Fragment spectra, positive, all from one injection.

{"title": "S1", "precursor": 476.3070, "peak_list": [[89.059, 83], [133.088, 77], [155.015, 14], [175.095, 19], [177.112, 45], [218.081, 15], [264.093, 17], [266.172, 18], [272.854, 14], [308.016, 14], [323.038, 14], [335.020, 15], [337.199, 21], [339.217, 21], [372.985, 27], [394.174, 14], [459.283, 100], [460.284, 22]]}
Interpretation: Best ion formula, uncertain: C20H46NO11+. Retention 2.1 min.

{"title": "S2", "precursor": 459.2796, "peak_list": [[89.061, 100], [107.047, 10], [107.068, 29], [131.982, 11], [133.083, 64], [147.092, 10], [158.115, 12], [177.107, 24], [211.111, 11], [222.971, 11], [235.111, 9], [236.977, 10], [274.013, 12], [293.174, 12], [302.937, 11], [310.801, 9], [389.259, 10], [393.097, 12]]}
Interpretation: Best ion formula, uncertain: C20H43O11+. Much of the strong signal is not assigned to this ion. Retention 2.1 min.

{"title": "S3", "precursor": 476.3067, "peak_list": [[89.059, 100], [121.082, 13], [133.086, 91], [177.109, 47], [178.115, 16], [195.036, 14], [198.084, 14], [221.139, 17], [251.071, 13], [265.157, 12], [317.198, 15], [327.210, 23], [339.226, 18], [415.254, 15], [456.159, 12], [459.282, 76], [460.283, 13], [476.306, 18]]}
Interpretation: Best ion formula, uncertain: C20H46NO11+. A better scan would help confirm this. Retention 2.1 min.

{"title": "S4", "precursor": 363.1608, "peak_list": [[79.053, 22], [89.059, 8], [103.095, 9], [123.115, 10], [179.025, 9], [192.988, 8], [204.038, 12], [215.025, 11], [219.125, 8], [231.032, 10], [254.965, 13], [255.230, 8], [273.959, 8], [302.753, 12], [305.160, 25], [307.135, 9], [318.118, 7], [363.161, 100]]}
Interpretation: Low-mass fragments fit 89.059 C4H9O2+, 79.053 C6H7+. Retention 2.1 min.

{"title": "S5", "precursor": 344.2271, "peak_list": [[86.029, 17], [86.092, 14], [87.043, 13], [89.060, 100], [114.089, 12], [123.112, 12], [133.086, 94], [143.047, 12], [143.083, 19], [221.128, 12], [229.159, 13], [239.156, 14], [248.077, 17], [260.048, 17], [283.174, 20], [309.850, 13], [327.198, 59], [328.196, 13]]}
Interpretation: Tentatively heptaethylene glycol, OCCOCCOCCOCCOCCOCCOCCO (C14H30O8, [M+NH4]+). Retention 2.1 min.

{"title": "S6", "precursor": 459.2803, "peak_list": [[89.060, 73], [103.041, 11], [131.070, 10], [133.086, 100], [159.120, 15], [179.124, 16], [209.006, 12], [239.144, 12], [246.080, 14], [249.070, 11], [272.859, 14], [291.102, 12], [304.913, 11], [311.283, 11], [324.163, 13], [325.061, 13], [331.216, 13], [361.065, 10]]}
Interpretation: The ion is C20H43O11+. Retention 2.1 min.

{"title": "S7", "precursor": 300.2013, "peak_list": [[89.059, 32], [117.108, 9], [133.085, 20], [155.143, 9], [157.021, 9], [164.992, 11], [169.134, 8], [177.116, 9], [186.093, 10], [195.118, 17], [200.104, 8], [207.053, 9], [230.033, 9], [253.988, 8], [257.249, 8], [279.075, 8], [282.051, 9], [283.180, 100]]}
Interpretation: Best ion formula, uncertain: C12H30NO7+. A better scan would help confirm this. Much of the strong signal is not assigned to this ion. Retention 2.1 min.

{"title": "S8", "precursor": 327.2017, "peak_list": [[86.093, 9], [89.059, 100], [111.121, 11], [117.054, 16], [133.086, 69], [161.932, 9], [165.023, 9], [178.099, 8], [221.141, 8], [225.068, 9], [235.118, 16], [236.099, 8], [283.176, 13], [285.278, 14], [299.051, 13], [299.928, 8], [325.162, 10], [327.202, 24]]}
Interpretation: Likely heptaethylene glycol, OCCOCCOCCOCCOCCOCCOCCO (C14H30O8, [M+H]+). Class: Organooxygen compounds. Retention 2.2 min.
Peak assignments: 89.059 C4H9O2+ (*CCOCCO) | 117.054 C5H9O3+ | 133.086 C6H13O3+ (*CCOCCOCCO) | 327.202 precursor
Ranked candidates for C14H30O8 [M+H]+: heptaethylene glycol, OCCOCCOCCOCCOCCOCCOCCO: 85% | other: 15%

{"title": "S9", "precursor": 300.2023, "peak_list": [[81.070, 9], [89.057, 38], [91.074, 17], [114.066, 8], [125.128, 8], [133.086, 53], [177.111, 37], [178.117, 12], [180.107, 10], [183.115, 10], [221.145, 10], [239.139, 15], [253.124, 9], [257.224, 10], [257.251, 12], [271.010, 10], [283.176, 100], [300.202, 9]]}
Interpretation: Best ion formula, uncertain: C12H30NO7+. A better scan would help confirm this. Retention 2.2 min.

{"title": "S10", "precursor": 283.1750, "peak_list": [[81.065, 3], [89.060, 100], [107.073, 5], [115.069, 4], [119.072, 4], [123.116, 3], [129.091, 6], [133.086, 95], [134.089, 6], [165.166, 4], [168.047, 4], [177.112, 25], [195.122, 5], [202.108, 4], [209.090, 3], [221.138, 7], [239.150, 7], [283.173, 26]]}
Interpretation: Tentatively Hexaethylene glycol, OCCOCCOCCOCCOCCOCCO (C12H26O7, [M+H]+). A better scan would help confirm this. Retention 2.2 min.
Peak assignments: 89.060 C4H9O2+ | 129.091 C7H13O2+ | 177.112 C8H17O4+ | 195.122 C8H19O5+ loss of C4H8O2 | 221.138 C10H21O5+ loss of C2H6O2 | 283.173 precursor
Ranked candidates for C12H26O7 [M+H]+: Hexaethylene glycol, OCCOCCOCCOCCOCCOCCO: 54% | other: 46%

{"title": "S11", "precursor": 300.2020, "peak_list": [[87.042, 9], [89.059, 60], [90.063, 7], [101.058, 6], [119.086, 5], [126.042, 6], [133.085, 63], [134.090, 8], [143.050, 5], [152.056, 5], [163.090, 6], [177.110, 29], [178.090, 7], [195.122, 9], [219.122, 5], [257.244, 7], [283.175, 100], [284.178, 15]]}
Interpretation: Tentatively Hexaethylene glycol, OCCOCCOCCOCCOCCOCCO (C12H26O7, [M+NH4]+). A better scan would help confirm this. Retention 2.2 min.
Peak assignments: 89.059 C4H9O2+ | 119.086 C9H11+ | 133.085 C6H13O3+ | 152.056 C4H10NO5+ | 195.122 C8H19O5+ | 219.122 C10H19O5+ loss of C2H11NO2 | 283.175 C12H27O7+ loss of NH3
Ranked candidates for C12H26O7 [M+NH4]+: Hexaethylene glycol, OCCOCCOCCOCCOCCOCCO: 54% | other: 46%

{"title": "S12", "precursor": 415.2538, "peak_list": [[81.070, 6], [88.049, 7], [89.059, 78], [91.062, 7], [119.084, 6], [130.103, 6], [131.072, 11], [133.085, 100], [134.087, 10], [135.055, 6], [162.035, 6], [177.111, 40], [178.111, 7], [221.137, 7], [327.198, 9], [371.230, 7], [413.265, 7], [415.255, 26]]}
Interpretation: Likely Nonaethylene glycol, OCCOCCOCCOCCOCCOCCOCCOCCOCCO (C18H38O10, [M+H]+). Class: Organooxygen compounds. A better scan would help confirm this. Retention 2.2 min.
Peak assignments: 81.070 C6H9+ | 89.059 C4H9O2+ (*CCOCCO) | 133.085 C6H13O3+ (*CCOCCOCCO) | 177.111 C8H17O4+ (*CCOCCOCCOCCO) | 221.137 C10H21O5+ (*CCOCCOCCOCCOCCO) | 415.255 precursor
Ranked candidates for C18H38O10 [M+H]+: Nonaethylene glycol, OCCOCCOCCOCCOCCOCCOCCOCCOCCO: 90% | other: 10%

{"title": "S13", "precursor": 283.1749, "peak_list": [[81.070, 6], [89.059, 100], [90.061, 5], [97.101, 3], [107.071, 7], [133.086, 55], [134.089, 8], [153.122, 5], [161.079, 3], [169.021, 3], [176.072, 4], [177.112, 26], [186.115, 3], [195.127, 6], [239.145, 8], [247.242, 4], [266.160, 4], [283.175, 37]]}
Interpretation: Tentatively Hexaethylene glycol, OCCOCCOCCOCCOCCOCCO (C12H26O7, [M+H]+). A better scan would help confirm this. Retention 2.2 min.
Peak assignments: 81.070 C6H9+ | 89.059 C4H9O2+ | 133.086 C6H13O3+ | 177.112 C8H17O4+ | 283.175 precursor
Ranked candidates for C12H26O7 [M+H]+: Hexaethylene glycol, OCCOCCOCCOCCOCCOCCO: 54% | other: 46%

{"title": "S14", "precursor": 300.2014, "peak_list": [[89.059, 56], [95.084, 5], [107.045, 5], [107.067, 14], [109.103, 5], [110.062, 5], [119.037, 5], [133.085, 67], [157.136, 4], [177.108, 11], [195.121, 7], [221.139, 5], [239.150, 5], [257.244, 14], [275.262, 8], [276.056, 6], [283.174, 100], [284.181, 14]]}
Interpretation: Tentatively Hexaethylene glycol, OCCOCCOCCOCCOCCOCCO (C12H26O7, [M+NH4]+). Retention 2.2 min.
Peak assignments: 89.059 C4H9O2+ | 133.085 C6H13O3+ | 195.121 C8H19O5+ | 283.174 C12H27O7+ loss of NH3
Ranked candidates for C12H26O7 [M+NH4]+: Hexaethylene glycol, OCCOCCOCCOCCOCCOCCO: 58% | other: 42%

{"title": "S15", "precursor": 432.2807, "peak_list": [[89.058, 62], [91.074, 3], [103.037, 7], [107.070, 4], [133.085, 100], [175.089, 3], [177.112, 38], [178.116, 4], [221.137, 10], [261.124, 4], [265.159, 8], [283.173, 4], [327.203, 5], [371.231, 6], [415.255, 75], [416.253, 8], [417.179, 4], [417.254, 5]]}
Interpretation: Tentatively Nonaethylene glycol, OCCOCCOCCOCCOCCOCCOCCOCCOCCO (C18H38O10, [M+NH4]+). This ion alone may not settle the call. Retention 2.2 min.
Peak assignments: 107.070 C4H11O3+ | 133.085 C6H13O3+ | 177.112 C8H17O4+ | 221.137 C10H21O5+

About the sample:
Species: Homo sapiens
Acquired on: maXis
Sample metadata: method: maXis QTOF LC-MS
Data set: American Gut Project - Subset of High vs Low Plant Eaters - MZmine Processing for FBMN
